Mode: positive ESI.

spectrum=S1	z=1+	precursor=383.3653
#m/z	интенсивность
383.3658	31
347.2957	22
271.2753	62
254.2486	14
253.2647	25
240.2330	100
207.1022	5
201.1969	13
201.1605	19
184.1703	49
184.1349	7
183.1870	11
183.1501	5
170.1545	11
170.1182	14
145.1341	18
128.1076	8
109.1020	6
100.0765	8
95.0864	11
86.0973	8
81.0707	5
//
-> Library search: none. Candidate ion formulas, none certain: C23H47N2O2+ 0.52. Top candidate: [M+H]+ of C23H46N2O2. Under C23H47N2O2+: peaks explained: 271.2753 C16H35N2O+, 254.2486 C16H32NO+, 253.2647 C16H33N2+, 240.2330 C15H30NO+, 201.1969 C11H25N2O+, 201.1605 C10H21N2O2+, 184.1703 C11H22NO+, 184.1349 C10H18NO2+, 183.1870 C11H23N2+, 183.1501 C10H19N2O+, 170.1545 C10H20NO+, 170.1182 C9H16NO2+, 145.1341 C7H17N2O+, 128.1076 C7H14NO+, 109.1020 C8H13+, 100.0765 C5H10NO+, 95.0864 C7H11+, 86.0973 C5H12N+, 81.0707 C6H9+. RT 7.8 min.

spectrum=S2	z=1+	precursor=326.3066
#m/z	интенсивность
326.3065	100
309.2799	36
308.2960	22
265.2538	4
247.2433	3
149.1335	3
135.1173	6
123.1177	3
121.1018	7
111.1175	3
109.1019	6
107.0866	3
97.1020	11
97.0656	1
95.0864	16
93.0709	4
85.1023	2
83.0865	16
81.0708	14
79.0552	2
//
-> A weak lead: NAE 18:1, C20H39NO2, [M+H]+. (p = 0.53). RT 7.8 min.
Annotated peaks: 79.0552 C6H7+ | 81.0708 C6H9+ | 83.0865 C6H11+ | 85.1023 C6H13+ | 93.0709 C7H9+ | 95.0864 C7H11+ | 97.0656 C6H9O+ | 97.1020 C7H13+ | 107.0866 C8H11+ | 109.1019 C8H13+ | 111.1175 C8H15+ | 121.1018 C9H13+ | 123.1177 C9H15+ | 135.1173 C10H15+ loss of C10H25NO2 | 149.1335 C11H17+ loss of C9H23NO2 | 247.2433 C18H31+ loss of C2H9NO2 | 265.2538 C18H33O+ loss of C2H7NO | 308.2960 C20H38NO+ loss of H2O | 309.2799 C20H37O2+ loss of NH3 | 326.3065 precursor

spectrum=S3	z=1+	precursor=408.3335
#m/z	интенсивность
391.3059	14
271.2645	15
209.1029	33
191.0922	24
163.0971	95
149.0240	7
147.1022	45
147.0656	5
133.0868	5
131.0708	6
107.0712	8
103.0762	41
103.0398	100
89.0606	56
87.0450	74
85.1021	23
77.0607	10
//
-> [M+NH4]+ of C21H42O6; a weak lead is 2-[2-[2-(2-tridecoxyethoxy)ethoxy]ethoxy]acetic acid, CCCCCCCCCCCCCOCCOCCOCCOCC(=O)O or something close to it. (p = 0.52). RT 7.8 min.
Annotated peaks: 77.0607 C3H9O2+ | 85.1021 C6H13+ | 87.0450 C4H7O2+ | 103.0398 C4H7O3+ | 103.0762 C5H11O2+ | 107.0712 C4H11O3+ | 131.0708 C6H11O3+ | 147.0656 C6H11O4+ | 147.1022 C7H15O3+ | 163.0971 C7H15O4+ | 191.0922 C8H15O5+ | 209.1029 C8H17O6+ loss of C13H29N | 271.2645 C17H35O2+ loss of C4H11NO4
Possible structures for C21H42O6 [M+NH4]+ (probability): 2-[2-[2-(2-tridecoxyethoxy)ethoxy]ethoxy]acetic acid, CCCCCCCCCCCCCOCCOCCOCCOCC(=O)O (0.52) | tridecyl 2-[2-[2-(2-hydroxyethoxy)ethoxy]ethoxy]acetate, CCCCCCCCCCCCCOC(=O)COCCOCCOCCO (0.14) | not listed (0.34)

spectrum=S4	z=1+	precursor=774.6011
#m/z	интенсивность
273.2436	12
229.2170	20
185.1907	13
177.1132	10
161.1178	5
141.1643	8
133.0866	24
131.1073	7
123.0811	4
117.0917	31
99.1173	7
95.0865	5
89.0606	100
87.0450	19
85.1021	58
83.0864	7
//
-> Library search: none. Formula: undetermined. Fragments with one fitting formula: 141.1643 C10H21+, 133.0866 C6H13O3+, 131.1073 C7H15O2+, 117.0917 C6H13O2+, 99.1173 C7H15+, 89.0606 C4H9O2+, 87.0450 C4H7O2+, 85.1021 C6H13+, 83.0864 C6H11+. Commonly read as 133.0866 (polyethylene glycol unit), 89.0606 (polyethylene glycol unit), though other structures fit. RT 7.8 min.

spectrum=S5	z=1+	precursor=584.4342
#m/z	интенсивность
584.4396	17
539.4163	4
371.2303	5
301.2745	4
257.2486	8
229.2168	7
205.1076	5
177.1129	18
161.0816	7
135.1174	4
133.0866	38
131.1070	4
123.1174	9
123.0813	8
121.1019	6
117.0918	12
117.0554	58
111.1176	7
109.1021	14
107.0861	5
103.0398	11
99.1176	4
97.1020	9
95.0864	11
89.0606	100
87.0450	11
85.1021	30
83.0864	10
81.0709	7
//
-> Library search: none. Formula: undetermined. Fragments with one fitting formula: 133.0866 C6H13O3+, 123.1174 C9H15+, 123.0813 C8H11O+, 121.1019 C9H13+, 117.0918 C6H13O2+, 117.0554 C5H9O3+, 111.1176 C8H15+, 109.1021 C8H13+, 103.0398 C4H7O3+, 97.1020 C7H13+, 95.0864 C7H11+, 89.0606 C4H9O2+, 87.0450 C4H7O2+, 85.1021 C6H13+, 83.0864 C6H11+, 81.0709 C6H9+. Commonly read as 133.0866 (polyethylene glycol unit), 89.0606 (polyethylene glycol unit), though other structures fit. RT 7.8 min.

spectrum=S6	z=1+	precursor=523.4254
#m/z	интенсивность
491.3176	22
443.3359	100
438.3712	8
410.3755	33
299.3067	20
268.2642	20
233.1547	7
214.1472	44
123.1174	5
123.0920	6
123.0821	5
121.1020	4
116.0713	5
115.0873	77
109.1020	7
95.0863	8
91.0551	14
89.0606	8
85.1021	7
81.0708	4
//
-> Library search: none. Formula: undetermined. Fragments with one fitting formula: 123.1174 C9H15+, 123.0920 C7H11N2+, 116.0713 C5H10NO2+, 115.0873 C5H11N2O+, 109.1020 C8H13+, 95.0863 C7H11+, 91.0551 C7H7+, 89.0606 C4H9O2+, 85.1021 C6H13+. RT 7.8 min.

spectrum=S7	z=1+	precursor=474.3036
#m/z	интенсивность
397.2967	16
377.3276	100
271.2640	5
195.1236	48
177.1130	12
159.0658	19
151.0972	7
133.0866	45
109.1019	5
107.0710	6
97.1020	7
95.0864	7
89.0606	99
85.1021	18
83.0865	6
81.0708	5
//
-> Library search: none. Formula: undetermined. Fragments with one fitting formula: 133.0866 C6H13O3+, 107.0710 C4H11O3+, 97.1020 C7H13+, 95.0864 C7H11+, 89.0606 C4H9O2+, 85.1021 C6H13+, 83.0865 C6H11+, 81.0708 C6H9+. Commonly read as 133.0866 (polyethylene glycol unit), 89.0606 (polyethylene glycol unit), though other structures fit. RT 7.8 min.

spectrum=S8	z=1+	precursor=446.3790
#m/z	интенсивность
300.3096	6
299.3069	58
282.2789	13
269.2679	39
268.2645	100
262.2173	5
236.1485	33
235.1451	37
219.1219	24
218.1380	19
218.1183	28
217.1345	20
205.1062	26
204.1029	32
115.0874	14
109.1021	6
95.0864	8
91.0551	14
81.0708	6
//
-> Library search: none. Formula: undetermined. Fragments with one fitting formula: 115.0874 C5H11N2O+, 109.1021 C8H13+, 95.0864 C7H11+, 91.0551 C7H7+, 81.0708 C6H9+. RT 7.8 min.

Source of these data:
Organisms in the study include: Epicoccum, Bacillus
Acquired on: Q Exactive
Preparation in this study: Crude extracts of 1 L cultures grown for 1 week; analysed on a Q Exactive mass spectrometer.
Sample metadata: material: crude extract of culture; time: 1 week
Study: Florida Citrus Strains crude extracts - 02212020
